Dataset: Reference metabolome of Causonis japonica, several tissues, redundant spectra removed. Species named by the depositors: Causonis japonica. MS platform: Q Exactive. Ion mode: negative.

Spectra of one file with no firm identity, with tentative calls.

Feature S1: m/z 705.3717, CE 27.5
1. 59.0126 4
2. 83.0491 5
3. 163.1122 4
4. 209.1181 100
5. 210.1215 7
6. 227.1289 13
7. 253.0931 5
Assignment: Tentative composition C34H57O15-.
Assigned peaks: 209.1181 C12H17O3-; 227.1289 C12H19O4-; 253.0931 C9H17O8-

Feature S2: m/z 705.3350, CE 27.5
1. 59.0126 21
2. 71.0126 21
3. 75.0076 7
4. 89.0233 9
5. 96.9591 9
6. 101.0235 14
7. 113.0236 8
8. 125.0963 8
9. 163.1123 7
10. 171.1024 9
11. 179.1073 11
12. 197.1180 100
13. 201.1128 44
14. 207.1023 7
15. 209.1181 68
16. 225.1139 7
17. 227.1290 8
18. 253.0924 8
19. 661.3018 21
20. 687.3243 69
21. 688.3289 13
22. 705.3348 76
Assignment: Tentative composition C33H53O16-.
Assigned peaks: 163.1123 C11H15O-; 171.1024 C9H15O3-; 179.1073 C11H15O2-; 197.1180 C11H17O3-; 201.1128 C10H17O4-; 207.1023 C12H15O3-; 209.1181 C12H17O3-; 225.1139 C12H17O4-; 227.1290 C12H19O4-; 687.3243 C33H51O15- (loss of H2O); 705.3348 C33H53O16- precursor

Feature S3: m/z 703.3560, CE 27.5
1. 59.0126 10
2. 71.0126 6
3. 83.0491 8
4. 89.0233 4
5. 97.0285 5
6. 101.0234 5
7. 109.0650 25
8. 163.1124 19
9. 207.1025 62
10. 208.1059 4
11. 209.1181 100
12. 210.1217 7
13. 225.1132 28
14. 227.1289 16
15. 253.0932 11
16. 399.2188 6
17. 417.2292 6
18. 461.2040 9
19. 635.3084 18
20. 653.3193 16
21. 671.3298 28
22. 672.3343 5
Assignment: Tentative composition C34H55O15-.
Assigned peaks: 163.1124 C11H15O-; 207.1025 C12H15O3-; 209.1181 C12H17O3-; 225.1132 C12H17O4-; 227.1289 C12H19O4-; 253.0932 C9H17O8-; 417.2292 C24H33O6-; 461.2040 C21H33O11-; 635.3084 C33H47O12- (loss of CH8O3); 653.3193 C33H49O13- (loss of CH6O2); 671.3298 C33H51O14- (loss of CH4O)

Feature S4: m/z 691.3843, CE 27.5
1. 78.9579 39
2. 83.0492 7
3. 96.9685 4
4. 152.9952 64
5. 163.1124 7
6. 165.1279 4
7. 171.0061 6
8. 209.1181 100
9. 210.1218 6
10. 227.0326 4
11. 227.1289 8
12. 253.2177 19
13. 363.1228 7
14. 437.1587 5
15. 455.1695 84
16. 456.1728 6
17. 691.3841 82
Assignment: Tentative composition C34H60O12P-.
Assigned peaks: 152.9952 C3H6O5P-; 163.1124 C11H15O-; 171.0061 C3H8O6P-; 209.1181 C12H17O3-; 227.0326 C6H12O7P-; 227.1289 C12H19O4-; 253.2177 C16H29O2-; 363.1228 C15H24O8P-; 437.1587 C18H30O10P-; 455.1695 C18H32O11P-; 691.3841 C34H60O12P- precursor

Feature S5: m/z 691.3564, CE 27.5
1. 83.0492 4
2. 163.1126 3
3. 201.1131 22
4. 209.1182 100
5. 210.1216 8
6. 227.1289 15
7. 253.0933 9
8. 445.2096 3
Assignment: Tentative composition C33H55O15-.
Assigned peaks: 201.1131 C10H17O4-; 209.1182 C12H17O3-; 227.1289 C12H19O4-; 253.0933 C9H17O8-

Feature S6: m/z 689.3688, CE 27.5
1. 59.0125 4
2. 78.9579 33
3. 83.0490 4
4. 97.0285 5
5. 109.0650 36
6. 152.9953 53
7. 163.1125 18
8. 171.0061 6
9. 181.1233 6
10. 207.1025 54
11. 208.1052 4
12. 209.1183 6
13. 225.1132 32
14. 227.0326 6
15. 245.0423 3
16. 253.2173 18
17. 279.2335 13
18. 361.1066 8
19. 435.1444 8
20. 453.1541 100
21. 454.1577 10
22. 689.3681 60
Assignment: Tentative composition C34H58O12P-.
Assigned peaks: 152.9953 C3H6O5P-; 163.1125 C11H15O-; 171.0061 C3H8O6P-; 181.1233 C11H17O2-; 207.1025 C12H15O3-; 209.1183 C12H17O3-; 225.1132 C12H17O4-; 227.0326 C6H12O7P-; 253.2173 C16H29O2-; 279.2335 C18H31O2-; 361.1066 C15H22O8P-; 435.1444 C18H28O10P-; 453.1541 C18H30O11P-; 689.3681 C34H58O12P- precursor

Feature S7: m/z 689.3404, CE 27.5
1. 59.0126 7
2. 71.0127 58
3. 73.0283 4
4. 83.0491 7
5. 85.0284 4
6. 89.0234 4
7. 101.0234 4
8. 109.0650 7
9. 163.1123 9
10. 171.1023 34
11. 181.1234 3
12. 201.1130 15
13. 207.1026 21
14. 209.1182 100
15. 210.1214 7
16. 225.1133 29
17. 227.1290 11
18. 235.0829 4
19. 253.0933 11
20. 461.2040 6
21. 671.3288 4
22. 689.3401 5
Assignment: Tentative composition C33H53O15-.
Assigned peaks: 163.1123 C11H15O-; 171.1023 C9H15O3-; 201.1130 C10H17O4-; 207.1026 C12H15O3-; 209.1182 C12H17O3-; 225.1133 C12H17O4-; 227.1290 C12H19O4-; 253.0933 C9H17O8-; 461.2040 C21H33O11-; 689.3401 C33H53O15- precursor

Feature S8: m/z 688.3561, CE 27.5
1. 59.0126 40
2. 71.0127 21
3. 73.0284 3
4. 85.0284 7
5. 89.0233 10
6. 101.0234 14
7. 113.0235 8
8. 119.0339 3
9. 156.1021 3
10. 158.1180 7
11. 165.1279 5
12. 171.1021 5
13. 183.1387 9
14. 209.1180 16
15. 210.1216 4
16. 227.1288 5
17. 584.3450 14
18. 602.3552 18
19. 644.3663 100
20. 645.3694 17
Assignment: Losses from the precursor: CO2 to 644.3663, C3H2O3 to 602.3552.

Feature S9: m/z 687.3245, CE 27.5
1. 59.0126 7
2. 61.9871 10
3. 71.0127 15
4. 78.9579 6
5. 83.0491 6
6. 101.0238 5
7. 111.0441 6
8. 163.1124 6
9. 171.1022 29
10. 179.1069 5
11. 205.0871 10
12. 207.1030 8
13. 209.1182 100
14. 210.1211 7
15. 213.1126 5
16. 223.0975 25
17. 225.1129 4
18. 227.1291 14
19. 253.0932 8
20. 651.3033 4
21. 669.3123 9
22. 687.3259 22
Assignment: Ranked ion formulas (unconfirmed): C34H47N4O11-, score 0.13.

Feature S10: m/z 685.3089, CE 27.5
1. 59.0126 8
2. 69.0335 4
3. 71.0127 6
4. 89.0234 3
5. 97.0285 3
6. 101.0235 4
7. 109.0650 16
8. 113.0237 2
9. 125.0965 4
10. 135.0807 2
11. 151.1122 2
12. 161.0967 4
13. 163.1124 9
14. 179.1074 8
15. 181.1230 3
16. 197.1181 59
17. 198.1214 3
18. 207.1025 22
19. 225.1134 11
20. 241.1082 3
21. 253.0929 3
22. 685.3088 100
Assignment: Ranked ion formulas (unconfirmed): C34H45N4O11-, score 0.18.

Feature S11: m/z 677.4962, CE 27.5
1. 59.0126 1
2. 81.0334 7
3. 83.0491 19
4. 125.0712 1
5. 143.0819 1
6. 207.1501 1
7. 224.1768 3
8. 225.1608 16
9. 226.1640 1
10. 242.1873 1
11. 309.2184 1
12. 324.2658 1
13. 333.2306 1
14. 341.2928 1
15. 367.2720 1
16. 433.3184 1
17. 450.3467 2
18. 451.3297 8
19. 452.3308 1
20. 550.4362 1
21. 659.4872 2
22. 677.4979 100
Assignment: Tentative composition C36H65N6O6-.
Assigned peaks: 81.0334 C3H3N3-•; 207.1501 C12H19N2O-; 224.1768 C12H22N3O-; 225.1608 C12H21N2O2-; 242.1873 C12H24N3O2-; 309.2184 C17H29N2O3-; 324.2658 C18H34N3O2-; 333.2306 C18H29N4O2-; 341.2928 C18H37N4O2-; 367.2720 C19H35N4O3-; 433.3184 C24H41N4O3-; 450.3467 C24H44N5O3-; 451.3297 C24H43N4O4-; 550.4362 C30H56N5O4-; 659.4872 C36H63N6O5- (loss of H2O); 677.4979 C36H65N6O6- precursor

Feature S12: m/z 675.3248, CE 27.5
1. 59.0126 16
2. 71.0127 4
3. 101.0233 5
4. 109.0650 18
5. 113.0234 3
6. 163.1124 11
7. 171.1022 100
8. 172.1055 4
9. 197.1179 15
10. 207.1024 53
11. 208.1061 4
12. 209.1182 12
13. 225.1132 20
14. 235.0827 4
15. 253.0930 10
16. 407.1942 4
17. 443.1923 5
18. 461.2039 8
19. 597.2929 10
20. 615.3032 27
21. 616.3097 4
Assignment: Losses from the precursor: C2H4O2 to 615.3032. Ranked ion formulas (unconfirmed): C33H47N4O11-, score 0.09.

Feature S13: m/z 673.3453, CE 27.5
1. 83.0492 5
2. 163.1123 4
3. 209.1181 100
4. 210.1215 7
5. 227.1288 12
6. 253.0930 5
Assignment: Probably MGDG 24:4;O4, C33H54O14, as [M-H]-.
Assigned peaks: 163.1123 C11H15O-; 209.1181 C12H17O3-; 227.1288 C12H19O4-; 253.0930 C9H17O8-

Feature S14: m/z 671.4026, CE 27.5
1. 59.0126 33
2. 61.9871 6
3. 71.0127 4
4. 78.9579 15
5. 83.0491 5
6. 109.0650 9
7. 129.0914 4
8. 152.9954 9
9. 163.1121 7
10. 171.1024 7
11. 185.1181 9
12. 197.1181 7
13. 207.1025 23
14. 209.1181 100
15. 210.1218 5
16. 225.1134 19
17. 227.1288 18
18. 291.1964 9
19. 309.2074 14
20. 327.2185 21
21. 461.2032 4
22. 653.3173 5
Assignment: Tentative composition C35H59O12-.
Assigned peaks: 171.1024 C9H15O3-; 185.1181 C10H17O3-; 197.1181 C11H17O3-; 207.1025 C12H15O3-; 209.1181 C12H17O3-; 225.1134 C12H17O4-; 227.1288 C12H19O4-; 291.1964 C18H27O3-; 309.2074 C18H29O4-; 327.2185 C18H31O5-; 461.2032 C21H33O11-

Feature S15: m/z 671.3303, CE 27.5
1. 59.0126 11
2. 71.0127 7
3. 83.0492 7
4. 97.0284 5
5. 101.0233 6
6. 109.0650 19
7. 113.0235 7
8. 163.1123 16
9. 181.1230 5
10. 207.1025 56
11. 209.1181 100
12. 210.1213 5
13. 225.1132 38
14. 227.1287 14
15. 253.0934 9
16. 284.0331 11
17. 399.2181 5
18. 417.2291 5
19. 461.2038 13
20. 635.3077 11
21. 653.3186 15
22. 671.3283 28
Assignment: Ion C33H51O14-, likely [M-H]- of C33H52O14; structure open.
Assigned peaks: 163.1123 C11H15O-; 181.1230 C11H17O2-; 207.1025 C12H15O3-; 209.1181 C12H17O3-; 225.1132 C12H17O4-; 227.1287 C12H19O4-; 253.0934 C9H17O8-; 284.0331 C15H8O6-•; 399.2181 C24H31O5-; 417.2291 C24H33O6-; 461.2038 C21H33O11-; 635.3077 C33H47O12- (loss of 2 H2O); 653.3186 C33H49O13- (loss of H2O); 671.3283 C33H51O14- precursor
